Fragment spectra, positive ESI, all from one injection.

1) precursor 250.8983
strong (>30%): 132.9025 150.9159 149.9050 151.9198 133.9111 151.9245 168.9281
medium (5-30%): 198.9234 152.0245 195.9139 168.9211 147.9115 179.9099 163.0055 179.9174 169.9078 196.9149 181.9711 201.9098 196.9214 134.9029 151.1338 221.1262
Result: Likely inorganic or metal-containing ion. A better scan would help confirm this. (p = 0.78) The spectrum may be mixed. Observed at 19 s. Energy setting: 15.

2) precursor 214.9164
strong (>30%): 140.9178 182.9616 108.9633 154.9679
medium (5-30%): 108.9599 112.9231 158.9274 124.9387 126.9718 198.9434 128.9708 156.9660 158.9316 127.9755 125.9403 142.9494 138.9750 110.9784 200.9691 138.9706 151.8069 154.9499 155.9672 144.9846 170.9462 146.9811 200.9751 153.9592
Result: Likely inorganic or metal-containing ion. (p = 0.80). Observed at 35 s. Energy setting: 15.

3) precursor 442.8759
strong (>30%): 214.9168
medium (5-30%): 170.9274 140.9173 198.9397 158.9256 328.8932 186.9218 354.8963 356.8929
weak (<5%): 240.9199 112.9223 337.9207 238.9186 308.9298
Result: Likely inorganic or metal-containing ion. (p = 0.80). Observed at 37 s. Energy setting: 15.

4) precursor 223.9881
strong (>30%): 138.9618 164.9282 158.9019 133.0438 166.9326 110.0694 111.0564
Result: Likely inorganic or metal-containing ion. A better scan would help confirm this. (p = 0.78). Observed at 40 s. Energy setting: 15.

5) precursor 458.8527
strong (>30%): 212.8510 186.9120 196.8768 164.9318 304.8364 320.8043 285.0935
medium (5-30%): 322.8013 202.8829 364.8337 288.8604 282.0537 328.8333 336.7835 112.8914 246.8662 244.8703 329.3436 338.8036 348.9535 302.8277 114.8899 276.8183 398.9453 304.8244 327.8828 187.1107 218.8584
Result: Likely inorganic or metal-containing ion. A better scan would help confirm this. (p = 0.78). Observed at 40 s. Energy setting: 15.

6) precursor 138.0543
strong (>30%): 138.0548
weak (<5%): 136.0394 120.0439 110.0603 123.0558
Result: Ion formula C7H8NO2+; adduct and structure open. Observed at 42 s. Energy setting: 15.

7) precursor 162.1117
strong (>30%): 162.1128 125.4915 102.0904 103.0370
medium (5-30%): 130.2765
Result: Ion formula C7H16NO3+; adduct and structure open. Observed at 43 s. Energy setting: 15.

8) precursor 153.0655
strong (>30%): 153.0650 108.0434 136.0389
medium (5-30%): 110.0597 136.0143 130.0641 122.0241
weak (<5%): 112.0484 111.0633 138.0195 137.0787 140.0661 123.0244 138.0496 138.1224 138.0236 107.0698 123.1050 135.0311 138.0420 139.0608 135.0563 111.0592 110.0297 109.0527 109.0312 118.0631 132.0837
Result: C7H9N2O2+; most likely C7H8N2O2 as [M+H]+. No structure assigned. (p = 0.88). Observed at 51 s. Energy setting: 15.
Peaks: m/z 153.0650 C7H9N2O2+ (precursor); m/z 136.0389 C7H6NO2+ (loss of NH3); m/z 135.0563 C7H7N2O+ (loss of H2O); m/z 122.0241 C6H4NO2+ (loss of CH5N); m/z 110.0597 C6H8NO+ (loss of HNCO); m/z 108.0434 C6H6NO+ (loss of CH3NO)
Candidates for C7H8N2O2 [M+H]+, with the chance of each: 0.25 N1-Methyl-2-pyridone-5-carboxamide, Cn1cc(C(N)=O)ccc1=O; 0.75 none of these

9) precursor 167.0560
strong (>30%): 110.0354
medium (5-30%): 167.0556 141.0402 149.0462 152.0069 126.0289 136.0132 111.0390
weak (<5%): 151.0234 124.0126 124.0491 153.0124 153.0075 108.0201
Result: Tentatively 1-Methylxanthine, Cn1c(=O)[nH]c2nc[nH]c2c1=O (C6H6N4O2, [M+H]+). Class: Imidazopyrimidines. (p = 0.63). Observed at 54 s. Energy setting: 15.
Peaks: m/z 167.0556 C6H7N4O2+ (precursor); m/z 149.0462 C6H5N4O+ (loss of H2O); m/z 141.0402 C4H5N4O2+ (loss of C2H2); m/z 126.0289 C4H4N3O2+ (loss of C2H3N); m/z 110.0354 C4H4N3O+ (loss of C2H3NO)
Candidates for C6H6N4O2 [M+H]+, with the chance of each: 0.63 1-Methylxanthine, Cn1c(=O)[nH]c2nc[nH]c2c1=O; 0.05 3-imino-5-methylpyrrolo[3,4-c]pyrazole-4,6-diol, Cn1c(O)c2c(c1O)C(=N)N=N2; 0.32 none of these

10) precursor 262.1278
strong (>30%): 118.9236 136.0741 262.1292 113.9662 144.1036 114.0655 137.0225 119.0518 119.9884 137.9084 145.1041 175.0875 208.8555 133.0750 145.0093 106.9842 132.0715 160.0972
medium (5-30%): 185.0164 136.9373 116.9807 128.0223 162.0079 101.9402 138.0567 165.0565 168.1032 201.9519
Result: By mass alone: 114.0655 C4H8N3O+. No confident formula. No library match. Observed at 63 s. Energy setting: 15.

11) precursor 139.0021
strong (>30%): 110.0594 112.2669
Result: Tentative composition C6H3O4+. This ion alone may not settle the call. Observed at 64 s. Energy setting: 15.

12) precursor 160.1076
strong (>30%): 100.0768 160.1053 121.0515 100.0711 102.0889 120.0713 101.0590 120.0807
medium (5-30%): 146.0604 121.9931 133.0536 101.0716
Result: Tentative composition C6H14N3O2+. A better scan would help confirm this. Much of the strong signal is not assigned to this ion. Observed at 66 s. Energy setting: 15.

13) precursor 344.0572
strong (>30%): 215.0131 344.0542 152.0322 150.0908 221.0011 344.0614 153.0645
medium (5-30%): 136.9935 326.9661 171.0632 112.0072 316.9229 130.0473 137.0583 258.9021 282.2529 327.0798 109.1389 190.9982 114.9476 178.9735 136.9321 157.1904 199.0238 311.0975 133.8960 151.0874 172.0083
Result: Losses from the precursor: C5H7NO3 to 215.0131. No confident formula. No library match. Observed at 69 s. Energy setting: 15.

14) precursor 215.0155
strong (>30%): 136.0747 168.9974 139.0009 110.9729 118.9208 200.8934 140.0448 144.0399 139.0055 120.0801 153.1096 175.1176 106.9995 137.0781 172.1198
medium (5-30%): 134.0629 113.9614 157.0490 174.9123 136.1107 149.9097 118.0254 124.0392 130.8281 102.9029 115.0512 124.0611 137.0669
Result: No confident formula. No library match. Observed at 71 s. Energy setting: 15.

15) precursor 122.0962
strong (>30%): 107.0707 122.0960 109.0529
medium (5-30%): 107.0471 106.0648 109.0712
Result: C8H12N+; most likely C8H11N as [M+H]+. No structure assigned. Much of the strong signal is not assigned to this ion. Observed at 71 s. Energy setting: 15.

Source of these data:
Instrument: Waters SYNAPT G2-S
